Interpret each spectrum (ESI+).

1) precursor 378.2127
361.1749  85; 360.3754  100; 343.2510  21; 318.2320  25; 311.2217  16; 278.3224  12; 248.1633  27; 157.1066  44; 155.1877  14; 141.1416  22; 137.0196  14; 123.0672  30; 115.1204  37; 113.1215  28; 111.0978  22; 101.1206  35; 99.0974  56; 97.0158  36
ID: Ion formula probably C17H32NO8+. A better scan would help confirm this. tR 12.7 min.

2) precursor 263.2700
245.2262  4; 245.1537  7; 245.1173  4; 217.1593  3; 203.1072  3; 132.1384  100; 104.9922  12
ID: Ion formula probably C14H35N2O2+. Confidence 0.74. tR 12.7 min.
Assigned peaks: 132.1384 = C7H18NO+

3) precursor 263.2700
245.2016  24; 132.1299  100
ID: Ion formula probably C14H35N2O2+. A better scan would help confirm this. Some main peaks are unassigned, so the spectrum may be mixed. tR 12.7 min.

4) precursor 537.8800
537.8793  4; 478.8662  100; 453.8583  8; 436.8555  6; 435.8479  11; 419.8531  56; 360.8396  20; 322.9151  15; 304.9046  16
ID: Reads as inorganic or metal-containing ion. Confidence 0.80. tR 12.8 min.

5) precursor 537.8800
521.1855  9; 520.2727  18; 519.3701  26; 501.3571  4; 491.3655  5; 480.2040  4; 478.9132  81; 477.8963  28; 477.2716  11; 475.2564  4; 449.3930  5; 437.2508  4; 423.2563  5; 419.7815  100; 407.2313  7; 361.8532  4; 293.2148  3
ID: Reads as inorganic or metal-containing ion. A better scan would help confirm this. Confidence 0.78. tR 12.8 min.

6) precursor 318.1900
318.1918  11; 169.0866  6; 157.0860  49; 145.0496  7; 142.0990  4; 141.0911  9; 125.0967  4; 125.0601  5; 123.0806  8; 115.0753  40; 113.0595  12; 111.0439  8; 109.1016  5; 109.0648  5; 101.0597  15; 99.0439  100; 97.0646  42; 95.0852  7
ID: C15H28NO6+; most likely C15H24O6 as [M+NH4]+. No structure assigned. Confidence 0.87. tR 12.8 min.
Candidates for C15H24O6 [M+NH4]+, with the chance of each: CC=COC1C(C2COC(C)(C)O2)OC2OC(C)(C)OC21: 11% | something else: 89%
Assigned peaks: 95.0852 = C7H11+ | 97.0646 = C6H9O+ | 99.0439 = C5H7O2+ | 101.0597 = C5H9O2+ | 109.0648 = C7H9O+ | 109.1016 = C8H13+ | 111.0439 = C6H7O2+ | 113.0595 = C6H9O2+ | 115.0753 = C6H11O2+ | 123.0806 = C8H11O+ | 125.0601 = C7H9O2+ | 125.0967 = C8H13O+ | 141.0911 = C8H13O2+ | 145.0496 = C6H9O4+ | 157.0860 = C8H13O3+ | 169.0866 = C9H13O3+ | 318.1918 = C15H28NO6+ precursor

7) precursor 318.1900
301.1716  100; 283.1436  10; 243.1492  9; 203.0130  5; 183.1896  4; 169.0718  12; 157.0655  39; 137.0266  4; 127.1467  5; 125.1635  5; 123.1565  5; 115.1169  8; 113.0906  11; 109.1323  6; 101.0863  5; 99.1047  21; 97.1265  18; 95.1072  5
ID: Composition C15H28NO6+; not identified further. A better scan would help confirm this. tR 12.8 min.

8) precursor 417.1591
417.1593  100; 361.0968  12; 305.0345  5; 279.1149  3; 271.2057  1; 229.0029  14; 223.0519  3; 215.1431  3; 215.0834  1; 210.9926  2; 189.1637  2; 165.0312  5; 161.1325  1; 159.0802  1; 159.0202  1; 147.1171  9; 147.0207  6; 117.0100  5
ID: C19H31O6P2+; most likely C19H30O6P2 as [M+H]+. No structure assigned. Confidence 0.81. tR 12.8 min.
Candidates for C19H30O6P2 [M+H]+, with the chance of each: CC(C)(C)c1ccc(OP2OCC3(COP(O)OC3)CO2)c(C(C)(C)C)c1: 55% | something else: 45%
Assigned peaks: 147.0207 = C5H8O3P+ | 147.1171 = C11H15+ | 159.0202 = C6H8O3P+ | 159.0802 = C11H11O+ | 161.1325 = C12H17+ | 189.1637 = C14H21+ | 210.9926 = C5H9O5P2+ | 215.0834 = C10H16O3P+ | 215.1431 = C15H19O+ | 223.0519 = C11H12O3P+ | 229.0029 = C5H11O6P2+ | 279.1149 = C15H20O3P+ | 305.0345 = C11H15O6P2+ | 361.0968 = C15H23O6P2+ | 417.1593 = C19H31O6P2+ precursor

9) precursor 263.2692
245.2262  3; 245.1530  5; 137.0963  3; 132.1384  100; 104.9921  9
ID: Ion formula probably C14H35N2O2+. Confidence 0.74. tR 12.9 min.
Assigned peaks: 132.1384 = C7H18NO+

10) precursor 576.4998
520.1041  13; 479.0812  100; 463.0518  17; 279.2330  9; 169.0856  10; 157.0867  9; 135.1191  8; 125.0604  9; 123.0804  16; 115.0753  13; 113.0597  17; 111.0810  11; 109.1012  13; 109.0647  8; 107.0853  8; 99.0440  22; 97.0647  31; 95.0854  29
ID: Ion formula probably C36H66NO4+. A better scan would help confirm this. Confidence 0.71. tR 12.9 min.
Assigned peaks: 95.0854 = C7H11+ | 97.0647 = C6H9O+ | 99.0440 = C5H7O2+ | 107.0853 = C8H11+ | 109.0647 = C7H9O+ | 109.1012 = C8H13+ | 111.0810 = C7H11O+ | 113.0597 = C6H9O2+ | 115.0753 = C6H11O2+ | 123.0804 = C8H11O+ | 125.0604 = C7H9O2+ | 157.0867 = C8H13O3+ | 169.0856 = C9H13O3+ | 279.2330 = C18H31O2+

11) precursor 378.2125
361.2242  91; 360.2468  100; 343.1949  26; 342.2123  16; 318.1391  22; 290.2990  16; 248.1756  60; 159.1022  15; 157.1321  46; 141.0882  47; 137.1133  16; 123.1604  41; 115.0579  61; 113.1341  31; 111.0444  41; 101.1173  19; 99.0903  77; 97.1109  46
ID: Composition C17H32NO8+; not identified further. A better scan would help confirm this. tR 12.9 min.

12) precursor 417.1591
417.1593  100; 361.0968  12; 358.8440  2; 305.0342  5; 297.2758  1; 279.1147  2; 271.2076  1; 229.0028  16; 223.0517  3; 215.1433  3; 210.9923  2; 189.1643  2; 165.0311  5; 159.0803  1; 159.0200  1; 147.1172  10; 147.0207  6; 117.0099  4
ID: C19H31O6P2+; most likely C19H30O6P2 as [M+H]+. No structure assigned. Confidence 0.81. tR 12.9 min.
Candidates for C19H30O6P2 [M+H]+, with the chance of each: CC(C)(C)c1ccc(OP2OCC3(COP(O)OC3)CO2)c(C(C)(C)C)c1: 55% | something else: 45%
Assigned peaks: 147.0207 = C5H8O3P+ | 147.1172 = C11H15+ | 159.0200 = C6H8O3P+ | 159.0803 = C11H11O+ | 189.1643 = C14H21+ | 210.9923 = C5H9O5P2+ | 215.1433 = C15H19O+ | 223.0517 = C11H12O3P+ | 229.0028 = C5H11O6P2+ | 279.1147 = C15H20O3P+ | 305.0342 = C11H15O6P2+ | 361.0968 = C15H23O6P2+ | 417.1593 = C19H31O6P2+ precursor

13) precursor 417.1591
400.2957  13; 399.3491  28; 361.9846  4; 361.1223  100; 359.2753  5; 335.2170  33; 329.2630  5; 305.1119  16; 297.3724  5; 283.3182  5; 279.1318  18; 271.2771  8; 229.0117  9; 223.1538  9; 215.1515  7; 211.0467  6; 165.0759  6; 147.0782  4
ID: Ion formula probably C19H31O6P2+. A better scan would help confirm this. tR 13.0 min.

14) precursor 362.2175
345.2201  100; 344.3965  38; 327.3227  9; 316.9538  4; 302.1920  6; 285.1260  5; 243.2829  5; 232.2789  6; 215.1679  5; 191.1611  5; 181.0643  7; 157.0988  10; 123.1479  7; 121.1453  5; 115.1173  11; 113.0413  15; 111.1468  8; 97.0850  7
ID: Composition C17H32NO7+; not identified further. A better scan would help confirm this. tR 13.0 min.

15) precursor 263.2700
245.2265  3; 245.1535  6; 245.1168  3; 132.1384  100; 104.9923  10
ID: Ion formula probably C14H35N2O2+. Confidence 0.74. tR 13.0 min.
Assigned peaks: 132.1384 = C7H18NO+

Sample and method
Species: Homo sapiens
Acquired on: LTQ Velos ETD
Material: blood plasma
Method: LC-MS/MS lipidomics, positive mode
Clinical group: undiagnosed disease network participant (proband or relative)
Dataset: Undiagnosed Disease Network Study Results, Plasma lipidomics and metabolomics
